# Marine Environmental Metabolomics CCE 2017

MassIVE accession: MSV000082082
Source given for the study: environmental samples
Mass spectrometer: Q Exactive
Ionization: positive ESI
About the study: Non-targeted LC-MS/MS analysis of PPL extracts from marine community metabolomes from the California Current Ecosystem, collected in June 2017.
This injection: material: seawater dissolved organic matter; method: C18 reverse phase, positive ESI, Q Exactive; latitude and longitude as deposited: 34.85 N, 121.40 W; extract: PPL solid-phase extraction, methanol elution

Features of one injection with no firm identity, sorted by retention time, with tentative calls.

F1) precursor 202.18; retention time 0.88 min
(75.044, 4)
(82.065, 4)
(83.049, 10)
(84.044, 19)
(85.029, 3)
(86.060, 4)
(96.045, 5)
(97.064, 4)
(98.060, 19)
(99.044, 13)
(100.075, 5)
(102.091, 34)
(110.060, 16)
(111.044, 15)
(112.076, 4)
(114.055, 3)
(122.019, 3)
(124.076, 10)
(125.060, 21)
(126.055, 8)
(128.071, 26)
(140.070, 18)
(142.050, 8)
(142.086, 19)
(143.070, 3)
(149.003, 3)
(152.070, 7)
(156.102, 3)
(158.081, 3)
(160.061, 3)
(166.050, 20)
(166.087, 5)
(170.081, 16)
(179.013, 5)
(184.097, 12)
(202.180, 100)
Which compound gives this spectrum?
Low-mass fragments fit 102.091 C5H12NO+, 86.060 C4H8NO+, 75.044 C3H7O2+.

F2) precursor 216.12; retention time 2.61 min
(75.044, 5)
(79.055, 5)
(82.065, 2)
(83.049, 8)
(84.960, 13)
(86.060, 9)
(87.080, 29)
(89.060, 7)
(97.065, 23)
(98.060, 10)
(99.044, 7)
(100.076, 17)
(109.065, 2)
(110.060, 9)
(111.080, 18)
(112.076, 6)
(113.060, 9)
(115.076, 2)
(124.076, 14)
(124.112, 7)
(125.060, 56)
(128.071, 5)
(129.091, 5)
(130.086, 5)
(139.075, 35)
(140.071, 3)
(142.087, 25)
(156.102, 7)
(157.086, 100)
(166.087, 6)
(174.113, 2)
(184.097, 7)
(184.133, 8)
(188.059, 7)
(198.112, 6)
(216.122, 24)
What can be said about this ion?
Low-mass fragments fit 89.060 C4H9O2+, 87.080 C5H11O+, 75.044 C3H7O2+.

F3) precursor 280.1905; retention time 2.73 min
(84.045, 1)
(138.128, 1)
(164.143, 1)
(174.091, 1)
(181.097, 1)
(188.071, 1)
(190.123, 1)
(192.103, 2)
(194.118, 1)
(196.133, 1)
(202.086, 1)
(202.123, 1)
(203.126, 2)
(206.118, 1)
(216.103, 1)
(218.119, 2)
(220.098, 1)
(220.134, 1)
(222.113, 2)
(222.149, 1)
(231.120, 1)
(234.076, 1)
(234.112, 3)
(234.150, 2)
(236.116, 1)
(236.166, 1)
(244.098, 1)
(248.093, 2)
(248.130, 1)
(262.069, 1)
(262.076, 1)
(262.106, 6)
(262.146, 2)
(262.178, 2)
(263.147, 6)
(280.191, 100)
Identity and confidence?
Low-mass fragments fit 164.143 C11H18N+, 138.128 C9H16N+, 84.045 C4H6NO+.

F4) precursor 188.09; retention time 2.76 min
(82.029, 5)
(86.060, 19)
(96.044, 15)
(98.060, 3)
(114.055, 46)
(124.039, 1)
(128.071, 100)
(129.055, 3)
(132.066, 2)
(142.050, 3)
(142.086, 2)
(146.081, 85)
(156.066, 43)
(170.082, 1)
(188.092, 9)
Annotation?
Low-mass fragments fit 156.066 C7H10NO3+, 146.081 C6H12NO3+, 128.071 C6H10NO2+, 114.055 C5H8NO2+, 96.044 C5H6NO+, 86.060 C4H8NO+.

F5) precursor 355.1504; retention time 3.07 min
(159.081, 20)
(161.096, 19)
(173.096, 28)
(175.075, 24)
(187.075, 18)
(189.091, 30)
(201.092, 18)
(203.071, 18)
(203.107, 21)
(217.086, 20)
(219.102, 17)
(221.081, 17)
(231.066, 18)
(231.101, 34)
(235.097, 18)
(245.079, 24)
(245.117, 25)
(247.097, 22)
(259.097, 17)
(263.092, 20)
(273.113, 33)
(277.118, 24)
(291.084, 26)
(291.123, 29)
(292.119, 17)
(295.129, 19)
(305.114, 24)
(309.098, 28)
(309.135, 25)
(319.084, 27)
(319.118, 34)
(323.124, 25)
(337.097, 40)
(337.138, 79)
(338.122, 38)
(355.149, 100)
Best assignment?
Not annotated.

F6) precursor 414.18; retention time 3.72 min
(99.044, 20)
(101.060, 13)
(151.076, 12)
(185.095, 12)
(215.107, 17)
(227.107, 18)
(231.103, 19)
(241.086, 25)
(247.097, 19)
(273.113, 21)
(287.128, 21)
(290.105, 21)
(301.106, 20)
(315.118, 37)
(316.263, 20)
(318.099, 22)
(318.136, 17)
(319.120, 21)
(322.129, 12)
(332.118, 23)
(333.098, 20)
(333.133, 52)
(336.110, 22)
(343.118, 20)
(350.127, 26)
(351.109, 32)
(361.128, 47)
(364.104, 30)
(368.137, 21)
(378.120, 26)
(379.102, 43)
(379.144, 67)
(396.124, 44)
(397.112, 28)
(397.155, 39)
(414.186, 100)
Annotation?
Likely metal adduct ion. This scan alone may not settle the call. Confidence 0.73.

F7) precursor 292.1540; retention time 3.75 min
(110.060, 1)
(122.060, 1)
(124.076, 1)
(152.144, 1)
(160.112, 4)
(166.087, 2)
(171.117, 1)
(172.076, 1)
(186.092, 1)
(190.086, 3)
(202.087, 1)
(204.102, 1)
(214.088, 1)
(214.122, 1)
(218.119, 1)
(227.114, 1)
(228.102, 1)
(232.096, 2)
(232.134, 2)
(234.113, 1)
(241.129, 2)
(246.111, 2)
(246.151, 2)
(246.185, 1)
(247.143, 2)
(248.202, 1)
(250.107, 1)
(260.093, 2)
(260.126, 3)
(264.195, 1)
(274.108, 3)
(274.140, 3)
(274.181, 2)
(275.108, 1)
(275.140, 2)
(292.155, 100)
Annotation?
Low-mass fragments fit 171.117 C13H15+, 160.112 C11H14N+, 152.144 C10H18N+, 124.076 C7H10NO+, 122.060 C7H8NO+, 110.060 C6H8NO+.

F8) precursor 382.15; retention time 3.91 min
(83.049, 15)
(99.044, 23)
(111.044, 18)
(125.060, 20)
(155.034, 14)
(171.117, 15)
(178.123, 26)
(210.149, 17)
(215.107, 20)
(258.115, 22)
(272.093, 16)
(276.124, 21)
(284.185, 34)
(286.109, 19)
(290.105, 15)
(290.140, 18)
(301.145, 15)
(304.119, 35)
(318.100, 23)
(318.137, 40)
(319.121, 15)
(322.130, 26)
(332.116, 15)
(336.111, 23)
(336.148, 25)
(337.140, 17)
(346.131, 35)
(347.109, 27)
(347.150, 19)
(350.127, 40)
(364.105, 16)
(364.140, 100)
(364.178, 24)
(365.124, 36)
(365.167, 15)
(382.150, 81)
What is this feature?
Low-mass fragments fit 171.117 C13H15+, 125.060 C7H9O2+, 111.044 C6H7O2+, 99.044 C5H7O2+, 83.049 C5H7O+.

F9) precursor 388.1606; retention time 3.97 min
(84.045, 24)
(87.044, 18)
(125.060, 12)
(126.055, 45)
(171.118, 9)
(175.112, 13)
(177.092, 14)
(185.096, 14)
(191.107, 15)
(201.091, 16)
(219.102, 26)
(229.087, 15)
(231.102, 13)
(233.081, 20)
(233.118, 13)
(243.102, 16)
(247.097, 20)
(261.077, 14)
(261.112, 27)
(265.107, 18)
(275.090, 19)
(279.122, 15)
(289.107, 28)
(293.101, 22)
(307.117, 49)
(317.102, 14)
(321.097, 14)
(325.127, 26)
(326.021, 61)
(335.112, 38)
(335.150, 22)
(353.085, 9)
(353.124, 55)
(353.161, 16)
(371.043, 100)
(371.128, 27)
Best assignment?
Low-mass fragments fit 171.118 C13H15+, 126.055 C6H8NO2+, 125.060 C7H9O2+, 87.044 C4H7O2+, 84.045 C4H6NO+. Often a marker: 84.045 (glutamate or glutamine fragment); isomers are possible.

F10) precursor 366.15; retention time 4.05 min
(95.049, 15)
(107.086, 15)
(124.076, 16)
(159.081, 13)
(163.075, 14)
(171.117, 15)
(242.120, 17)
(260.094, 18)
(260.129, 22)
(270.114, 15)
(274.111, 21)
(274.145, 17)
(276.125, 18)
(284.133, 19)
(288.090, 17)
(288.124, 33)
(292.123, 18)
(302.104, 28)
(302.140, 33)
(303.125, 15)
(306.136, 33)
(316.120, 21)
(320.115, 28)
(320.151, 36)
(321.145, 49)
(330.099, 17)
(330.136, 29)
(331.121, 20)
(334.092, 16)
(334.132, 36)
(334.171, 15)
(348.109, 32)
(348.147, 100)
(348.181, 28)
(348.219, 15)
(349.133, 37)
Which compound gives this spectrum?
Low-mass fragments fit 171.117 C13H15+, 124.076 C7H10NO+, 107.086 C8H11+, 95.049 C6H7O+.

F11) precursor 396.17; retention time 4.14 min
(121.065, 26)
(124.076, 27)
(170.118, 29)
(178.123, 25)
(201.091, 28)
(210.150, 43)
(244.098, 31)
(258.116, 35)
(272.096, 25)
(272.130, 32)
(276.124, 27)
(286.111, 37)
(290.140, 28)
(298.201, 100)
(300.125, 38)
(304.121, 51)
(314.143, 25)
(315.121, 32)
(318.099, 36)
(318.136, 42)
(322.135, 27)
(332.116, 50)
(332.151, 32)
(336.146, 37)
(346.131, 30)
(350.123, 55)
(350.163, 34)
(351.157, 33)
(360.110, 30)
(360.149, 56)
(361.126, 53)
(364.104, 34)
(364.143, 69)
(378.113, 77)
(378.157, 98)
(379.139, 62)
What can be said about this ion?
Low-mass fragments fit 170.118 C9H16NO2+, 124.076 C7H10NO+, 121.065 C8H9O+.

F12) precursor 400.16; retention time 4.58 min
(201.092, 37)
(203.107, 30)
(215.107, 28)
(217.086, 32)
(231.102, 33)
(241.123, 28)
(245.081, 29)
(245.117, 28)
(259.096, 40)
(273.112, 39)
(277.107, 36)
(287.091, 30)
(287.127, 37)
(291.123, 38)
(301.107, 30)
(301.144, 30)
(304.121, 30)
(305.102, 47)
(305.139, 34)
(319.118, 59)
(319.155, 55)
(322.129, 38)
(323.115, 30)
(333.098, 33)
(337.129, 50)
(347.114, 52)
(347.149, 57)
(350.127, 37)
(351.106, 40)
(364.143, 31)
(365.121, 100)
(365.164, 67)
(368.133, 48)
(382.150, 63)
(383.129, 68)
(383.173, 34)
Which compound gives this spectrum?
No annotation.

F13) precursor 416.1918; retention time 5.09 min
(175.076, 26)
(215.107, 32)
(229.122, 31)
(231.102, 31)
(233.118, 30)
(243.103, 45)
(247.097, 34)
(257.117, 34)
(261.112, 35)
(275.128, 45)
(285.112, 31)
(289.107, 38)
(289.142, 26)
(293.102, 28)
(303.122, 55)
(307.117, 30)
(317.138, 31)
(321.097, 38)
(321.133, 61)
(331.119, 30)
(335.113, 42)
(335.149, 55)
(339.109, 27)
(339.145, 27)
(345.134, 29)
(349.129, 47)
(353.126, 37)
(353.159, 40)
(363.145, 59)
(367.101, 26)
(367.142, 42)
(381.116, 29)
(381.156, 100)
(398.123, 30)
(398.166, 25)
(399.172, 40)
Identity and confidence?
Not annotated.

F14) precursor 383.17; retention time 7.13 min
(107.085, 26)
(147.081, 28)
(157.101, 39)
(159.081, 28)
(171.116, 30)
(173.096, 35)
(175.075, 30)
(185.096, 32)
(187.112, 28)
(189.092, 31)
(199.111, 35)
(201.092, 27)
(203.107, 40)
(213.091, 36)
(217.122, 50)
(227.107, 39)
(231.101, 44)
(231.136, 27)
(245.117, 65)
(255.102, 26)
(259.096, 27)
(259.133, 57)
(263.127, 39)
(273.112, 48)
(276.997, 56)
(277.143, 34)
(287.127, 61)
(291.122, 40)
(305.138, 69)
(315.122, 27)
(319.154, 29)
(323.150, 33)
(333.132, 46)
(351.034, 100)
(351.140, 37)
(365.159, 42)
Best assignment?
Low-mass fragments fit 171.116 C13H15+, 107.085 C8H11+.

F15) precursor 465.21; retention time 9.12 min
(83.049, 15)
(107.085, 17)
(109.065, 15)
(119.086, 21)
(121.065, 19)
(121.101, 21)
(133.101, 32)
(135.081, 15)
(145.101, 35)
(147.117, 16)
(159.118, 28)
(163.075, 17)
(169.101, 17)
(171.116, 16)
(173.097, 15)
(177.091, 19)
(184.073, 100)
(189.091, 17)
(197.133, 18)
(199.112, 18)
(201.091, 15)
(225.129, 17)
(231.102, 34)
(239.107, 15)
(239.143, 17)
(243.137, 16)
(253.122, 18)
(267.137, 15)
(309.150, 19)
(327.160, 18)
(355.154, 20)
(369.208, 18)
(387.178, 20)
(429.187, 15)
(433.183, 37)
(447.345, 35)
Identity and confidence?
Low-mass fragments fit 171.116 C13H15+, 169.101 C13H13+, 147.117 C11H15+, 145.101 C11H13+, 135.081 C9H11O+, 133.101 C10H13+, 121.101 C9H13+, 121.065 C8H9O+, 119.086 C9H11+, 109.065 C7H9O+, 107.085 C8H11+, 83.049 C5H7O+.

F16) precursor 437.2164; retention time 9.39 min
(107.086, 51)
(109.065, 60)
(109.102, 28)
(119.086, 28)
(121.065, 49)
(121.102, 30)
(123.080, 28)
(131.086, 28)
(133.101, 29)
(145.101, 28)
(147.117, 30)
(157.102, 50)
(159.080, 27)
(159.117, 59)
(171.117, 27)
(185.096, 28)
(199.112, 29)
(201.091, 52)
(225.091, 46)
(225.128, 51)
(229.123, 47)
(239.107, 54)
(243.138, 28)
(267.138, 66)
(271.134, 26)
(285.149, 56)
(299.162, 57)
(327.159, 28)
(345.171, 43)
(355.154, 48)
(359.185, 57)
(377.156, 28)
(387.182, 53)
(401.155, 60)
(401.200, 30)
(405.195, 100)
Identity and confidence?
Low-mass fragments fit 171.117 C13H15+, 159.117 C12H15+, 147.117 C11H15+, 145.101 C11H13+, 133.101 C10H13+, 131.086 C10H11+, 123.080 C8H11O+, 121.102 C9H13+, 121.065 C8H9O+, 119.086 C9H11+, 109.102 C8H13+, 109.065 C7H9O+, 107.086 C8H11+.
